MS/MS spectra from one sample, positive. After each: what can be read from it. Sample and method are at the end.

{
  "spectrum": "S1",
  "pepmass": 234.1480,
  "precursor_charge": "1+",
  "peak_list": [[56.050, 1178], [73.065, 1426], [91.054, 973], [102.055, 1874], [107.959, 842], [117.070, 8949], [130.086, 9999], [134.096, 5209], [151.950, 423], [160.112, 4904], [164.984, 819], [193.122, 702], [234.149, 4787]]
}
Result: Best ion formula, uncertain: C14H20NO2+. Estimated probability 0.74. RT = 3.8 min.
Peaks:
- 56.050: C3H6N+ loss of C11H14O2
- 73.065: C4H9O+ loss of C10H11NO
- 91.054: C7H7+ loss of C7H13NO2
- 102.055: C4H8NO2+ loss of C10H12
- 117.070: C9H9+ loss of C5H11NO2
- 130.086: C6H12NO2+ loss of C8H8
- 134.096: C9H12N+ loss of C5H8O2
- 160.112: C11H14N+ loss of C3H6O2
- 193.122: C12H17O2+ loss of C2H3N
- 234.149: precursor

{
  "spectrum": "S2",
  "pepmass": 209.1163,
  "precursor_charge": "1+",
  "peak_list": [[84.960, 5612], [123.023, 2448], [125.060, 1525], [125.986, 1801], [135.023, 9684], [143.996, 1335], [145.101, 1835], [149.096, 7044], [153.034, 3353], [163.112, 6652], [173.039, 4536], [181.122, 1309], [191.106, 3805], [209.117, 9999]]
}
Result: Ion formula C12H17O3+; adduct and structure open. RT = 3.9 min

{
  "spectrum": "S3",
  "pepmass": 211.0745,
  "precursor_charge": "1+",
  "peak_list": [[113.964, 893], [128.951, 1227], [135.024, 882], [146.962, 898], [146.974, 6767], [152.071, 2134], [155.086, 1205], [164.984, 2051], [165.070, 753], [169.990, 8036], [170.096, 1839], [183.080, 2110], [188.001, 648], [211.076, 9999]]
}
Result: Best ion formula, uncertain: C14H11O2+. A better scan would help confirm this. Much of the strong signal is not assigned to this ion. RT = 4.0 min

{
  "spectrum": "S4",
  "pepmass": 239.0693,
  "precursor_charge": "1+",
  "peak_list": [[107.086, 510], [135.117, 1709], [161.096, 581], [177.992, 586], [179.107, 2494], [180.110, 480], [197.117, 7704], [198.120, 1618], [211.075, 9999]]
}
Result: Best ion formula, uncertain: C15H11O3+. Much of the strong signal is not assigned to this ion. RT = 4.0 min

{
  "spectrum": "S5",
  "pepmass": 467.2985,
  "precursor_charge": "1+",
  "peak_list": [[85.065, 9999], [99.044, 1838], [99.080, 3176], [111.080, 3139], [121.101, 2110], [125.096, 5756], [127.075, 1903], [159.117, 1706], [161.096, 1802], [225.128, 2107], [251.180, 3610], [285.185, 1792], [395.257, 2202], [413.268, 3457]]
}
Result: Best ion formula, uncertain: C26H43O7+. Estimated probability 0.69. RT = 4.3 min.
Peaks:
- 85.065: C5H9O+
- 99.044: C5H7O2+
- 99.080: C6H11O+
- 111.080: C7H11O+
- 121.101: C9H13+
- 125.096: C8H13O+
- 127.075: C7H11O2+
- 159.117: C12H15+
- 161.096: C11H13O+
- 225.128: C16H17O+
- 251.180: C19H23+
- 395.257: C26H35O3+ loss of H8O4
- 413.268: C26H37O4+ loss of 3 H2O

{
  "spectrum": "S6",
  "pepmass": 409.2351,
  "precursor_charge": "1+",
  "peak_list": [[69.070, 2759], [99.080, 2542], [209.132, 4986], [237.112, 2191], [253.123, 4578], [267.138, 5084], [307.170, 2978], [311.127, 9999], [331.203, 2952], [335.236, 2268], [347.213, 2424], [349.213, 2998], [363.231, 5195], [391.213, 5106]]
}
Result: Mass differences fit CH2O2 to 363.231, C2H2O3 to 335.236. Small ions: 99.080 C6H11O+, 69.070 C5H9+. No formula scored well. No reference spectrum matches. RT = 4.4 min

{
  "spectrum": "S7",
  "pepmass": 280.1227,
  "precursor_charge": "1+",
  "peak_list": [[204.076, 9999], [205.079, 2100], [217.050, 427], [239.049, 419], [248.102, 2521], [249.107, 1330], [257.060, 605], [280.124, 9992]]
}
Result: Best ion formula, uncertain: C13H20NaO5+. What was isolated is the M+1 isotope of that ion. Estimated probability 0.51. RT = 4.6 min

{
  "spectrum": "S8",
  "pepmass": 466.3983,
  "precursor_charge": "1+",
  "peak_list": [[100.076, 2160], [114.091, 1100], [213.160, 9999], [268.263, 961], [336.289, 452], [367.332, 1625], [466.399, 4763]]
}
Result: Formula candidates: C27H52N3O3+ (score 0.88, explains 100%). Top candidate: [M+H]+ of C27H51N3O3. If C27H52N3O3+: main product ions: 367.332 C22H43N2O2+, 336.289 C21H38NO2+, 268.263 C17H34NO+, 213.160 C11H21N2O2+, 114.091 C6H12NO+, 100.076 C5H10NO+. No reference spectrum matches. RT = 4.9 min

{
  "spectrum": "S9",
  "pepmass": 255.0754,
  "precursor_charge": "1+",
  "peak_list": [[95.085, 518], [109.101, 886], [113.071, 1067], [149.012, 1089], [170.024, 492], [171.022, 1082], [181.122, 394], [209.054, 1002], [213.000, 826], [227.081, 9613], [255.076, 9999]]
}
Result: Best ion formula, uncertain: C14H11N2O3+. Estimated probability 0.70. RT = 5.1 min.
Peaks:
- 227.081: C13H11N2O2+ loss of CO
- 255.076: precursor

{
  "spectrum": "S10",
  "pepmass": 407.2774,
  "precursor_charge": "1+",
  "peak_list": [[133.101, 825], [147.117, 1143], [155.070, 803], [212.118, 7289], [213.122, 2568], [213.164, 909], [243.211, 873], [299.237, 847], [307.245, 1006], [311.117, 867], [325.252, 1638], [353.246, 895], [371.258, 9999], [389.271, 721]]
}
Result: Ion C24H39O5+, likely [M+H]+ of C24H38O5; structure open. Likely class: Steroids and steroid derivatives. Estimated probability 0.71. RT = 5.3 min.
Candidates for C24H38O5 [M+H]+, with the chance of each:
- 3alpha,12beta-Dihydroxy-11-oxo-5beta-cholan-24-oic Acid, CC(CCC(=O)O)C1CCC2C3CCC4CC(O)CCC4(C)C3C(=O)C(O)C12C 0.07
- CC(CCC(=O)O)C1CCC2C3C(O)C(=O)C4CC(O)CCC4(C)C3CCC12C 0.03
- not listed 0.90
Peaks:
- 133.101: C10H13+
- 147.117: C11H15+
- 155.070: C8H11O3+
- 213.164: C16H21+ loss of C8H18O5
- 243.211: C18H27+ loss of C6H12O5
- 299.237: C21H31O+ loss of C3H8O4
- 325.252: C23H33O+ loss of CH6O4
- 371.258: C24H35O3+ loss of 2 H2O

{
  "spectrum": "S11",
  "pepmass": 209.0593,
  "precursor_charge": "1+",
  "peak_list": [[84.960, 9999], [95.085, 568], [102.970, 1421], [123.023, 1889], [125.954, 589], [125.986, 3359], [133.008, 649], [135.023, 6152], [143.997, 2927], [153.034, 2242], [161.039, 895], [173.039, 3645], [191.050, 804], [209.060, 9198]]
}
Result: Mass differences fit 2 H2O to 173.039. Small ions: 95.085 C7H11+. No formula scored well. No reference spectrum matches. RT = 5.3 min

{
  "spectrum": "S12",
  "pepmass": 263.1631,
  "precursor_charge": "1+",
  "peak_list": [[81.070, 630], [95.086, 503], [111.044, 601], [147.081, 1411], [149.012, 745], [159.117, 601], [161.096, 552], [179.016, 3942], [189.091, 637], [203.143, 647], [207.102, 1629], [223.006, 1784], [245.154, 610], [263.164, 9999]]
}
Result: Best ion formula, uncertain: C16H23O3+. Estimated probability 0.89. RT = 5.4 min.
Peaks:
- 81.070: C6H9+ loss of C10H14O3
- 95.086: C7H11+ loss of C9H12O3
- 111.044: C6H7O2+ loss of C10H16O
- 147.081: C10H11O+ loss of C6H12O2
- 159.117: C12H15+ loss of C4H8O3
- 161.096: C11H13O+ loss of C5H10O2
- 189.091: C12H13O2+ loss of C4H10O
- 203.143: C14H19O+ loss of C2H4O2
- 207.102: C12H15O3+ loss of C4H8
- 245.154: C16H21O2+ loss of H2O
- 263.164: precursor

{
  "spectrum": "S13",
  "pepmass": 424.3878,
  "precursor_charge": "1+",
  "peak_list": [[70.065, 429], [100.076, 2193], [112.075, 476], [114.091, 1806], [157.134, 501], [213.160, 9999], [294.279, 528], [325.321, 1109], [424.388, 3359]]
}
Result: Best ion formula, uncertain: C25H50N3O2+. Estimated probability 0.73. RT = 5.6 min.
Peaks:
- 70.065: C4H8N+
- 100.076: C5H10NO+
- 112.075: C6H10NO+
- 114.091: C6H12NO+
- 157.134: C8H17N2O+
- 213.160: C11H21N2O2+
- 294.279: C19H36NO+ loss of C6H14N2O
- 325.321: C20H41N2O+ loss of C5H9NO
- 424.388: precursor

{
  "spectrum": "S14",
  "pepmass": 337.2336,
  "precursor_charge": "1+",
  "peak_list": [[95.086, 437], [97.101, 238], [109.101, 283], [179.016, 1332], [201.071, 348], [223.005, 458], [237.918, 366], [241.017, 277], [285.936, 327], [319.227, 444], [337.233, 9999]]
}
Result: Ion formula C18H34NaO4+; adduct and structure open. Another ion of the same compound would help confirm this. RT = 6.0 min

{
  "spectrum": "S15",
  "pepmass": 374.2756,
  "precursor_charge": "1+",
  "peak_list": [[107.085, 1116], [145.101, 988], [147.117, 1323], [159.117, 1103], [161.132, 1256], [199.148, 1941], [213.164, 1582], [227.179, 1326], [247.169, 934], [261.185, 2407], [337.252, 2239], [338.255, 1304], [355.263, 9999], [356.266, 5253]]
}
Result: Likely cholic acid, CC(CCC(=O)O)C1CCC2C3C(O)CC4CC(O)CCC4(C)C3CC(O)C12C or a close isomer (C24H40O5, [M+H-2H2O]+). Likely class: Steroids and steroid derivatives. What was isolated is the M+1 isotope of that ion. Estimated probability 0.87. RT = 6.3 min

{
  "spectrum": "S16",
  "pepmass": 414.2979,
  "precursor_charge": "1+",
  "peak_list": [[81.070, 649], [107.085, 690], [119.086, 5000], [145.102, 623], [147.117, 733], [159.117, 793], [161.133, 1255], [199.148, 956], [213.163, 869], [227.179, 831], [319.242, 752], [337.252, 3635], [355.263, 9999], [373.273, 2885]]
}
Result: Best ion formula, uncertain: C26H40NO3+. Another ion of the same compound would help confirm this. Estimated probability 0.86. RT = 6.4 min.
Peaks:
- 81.070: C6H9+
- 107.085: C8H11+
- 119.086: C9H11+
- 145.102: C11H13+
- 147.117: C11H15+
- 159.117: C12H15+
- 161.133: C12H17+
- 199.148: C15H19+
- 213.163: C16H21+
- 227.179: C17H23+ loss of C9H17NO3
- 319.242: C24H31+ loss of C2H9NO3
- 337.252: C24H33O+ loss of C2H7NO2
- 355.263: C24H35O2+ loss of C2H5NO
- 373.273: C24H37O3+ loss of C2H3N

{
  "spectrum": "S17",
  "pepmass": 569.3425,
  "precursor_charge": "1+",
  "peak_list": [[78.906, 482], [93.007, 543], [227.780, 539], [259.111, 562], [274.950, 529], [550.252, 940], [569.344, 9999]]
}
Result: Best ion formula, uncertain: C32H50NaO7+. A better scan would help confirm this. RT = 6.9 min

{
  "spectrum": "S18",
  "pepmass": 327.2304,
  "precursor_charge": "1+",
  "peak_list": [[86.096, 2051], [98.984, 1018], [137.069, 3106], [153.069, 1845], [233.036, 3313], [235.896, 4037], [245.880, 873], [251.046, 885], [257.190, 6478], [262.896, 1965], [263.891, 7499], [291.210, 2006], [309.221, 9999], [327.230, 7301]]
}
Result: Mass differences fit H2O to 309.221, 2 H2O to 291.210. Small ions: 86.096 C5H12N+. Commonly read as 86.096 (leucine or isoleucine immonium), though other structures fit. No formula scored well. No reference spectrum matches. RT = 6.9 min

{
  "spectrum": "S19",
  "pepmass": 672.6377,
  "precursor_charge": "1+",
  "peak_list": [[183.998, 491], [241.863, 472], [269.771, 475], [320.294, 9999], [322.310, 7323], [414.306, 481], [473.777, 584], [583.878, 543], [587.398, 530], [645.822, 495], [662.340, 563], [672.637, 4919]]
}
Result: Formula candidates: C43H82N3O2+ (score 0.10, explains 48%). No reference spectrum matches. RT = 8.3 min

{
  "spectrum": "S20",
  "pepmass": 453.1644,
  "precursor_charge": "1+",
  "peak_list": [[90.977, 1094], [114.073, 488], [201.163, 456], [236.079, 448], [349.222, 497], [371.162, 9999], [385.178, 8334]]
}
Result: Formula candidates: C19H30N2NaO7S+ (score 0.11, explains 71%); C22H30O8P+ (score 0.10, explains 64%). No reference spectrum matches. RT = 10.2 min

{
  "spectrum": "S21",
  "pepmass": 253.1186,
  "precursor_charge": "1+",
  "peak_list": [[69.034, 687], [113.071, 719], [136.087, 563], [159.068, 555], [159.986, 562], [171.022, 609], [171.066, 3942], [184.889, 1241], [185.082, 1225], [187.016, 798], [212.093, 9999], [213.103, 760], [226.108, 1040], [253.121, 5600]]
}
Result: Mass differences fit HCN to 226.108. Small ions: 136.087 C7H10N3+, 113.071 C5H9N2O+, 69.034 C4H5O+. No formula scored well. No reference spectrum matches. RT = 10.6 min

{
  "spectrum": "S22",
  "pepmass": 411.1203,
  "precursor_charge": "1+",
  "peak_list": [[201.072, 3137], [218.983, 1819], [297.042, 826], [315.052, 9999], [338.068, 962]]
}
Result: Formula candidates: C18H23N2O7S+ (score 0.62, explains 80%). Top candidate: [M+H]+ of C18H22N2O7S. If C18H23N2O7S+: fragments: 338.068 C15H16NO6S+, 315.052 C13H15O7S+, 297.042 C13H13O6S+, 201.072 C4H13N2O7+. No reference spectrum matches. RT = 12.0 min

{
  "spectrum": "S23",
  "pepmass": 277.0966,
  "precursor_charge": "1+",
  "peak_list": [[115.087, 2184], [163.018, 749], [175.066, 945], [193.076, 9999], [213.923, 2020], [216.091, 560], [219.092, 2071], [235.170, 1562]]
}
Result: Formula candidates: C17H13N2O2+ (score 0.77, explains 49%). Top candidate: [M+H]+ of C17H12N2O2. If C17H13N2O2+: fragment formulas: 219.092 C15H11N2+, 193.076 C13H9N2+. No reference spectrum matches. RT = 12.5 min

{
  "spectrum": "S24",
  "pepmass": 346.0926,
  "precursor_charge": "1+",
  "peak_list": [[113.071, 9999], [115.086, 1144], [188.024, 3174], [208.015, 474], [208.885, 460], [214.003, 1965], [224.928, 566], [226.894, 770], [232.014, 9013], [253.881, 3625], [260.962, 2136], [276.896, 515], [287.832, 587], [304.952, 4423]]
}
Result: Small ions: 115.086 C5H11N2O+, 113.071 C5H9N2O+. No formula scored well. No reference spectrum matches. RT = 12.8 min

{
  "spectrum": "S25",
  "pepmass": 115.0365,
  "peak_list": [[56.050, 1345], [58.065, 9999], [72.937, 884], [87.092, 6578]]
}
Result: No formula scored well. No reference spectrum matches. RT = 14.2 min

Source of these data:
Species: Gorilla gorilla
Instrument: Q Exactive
This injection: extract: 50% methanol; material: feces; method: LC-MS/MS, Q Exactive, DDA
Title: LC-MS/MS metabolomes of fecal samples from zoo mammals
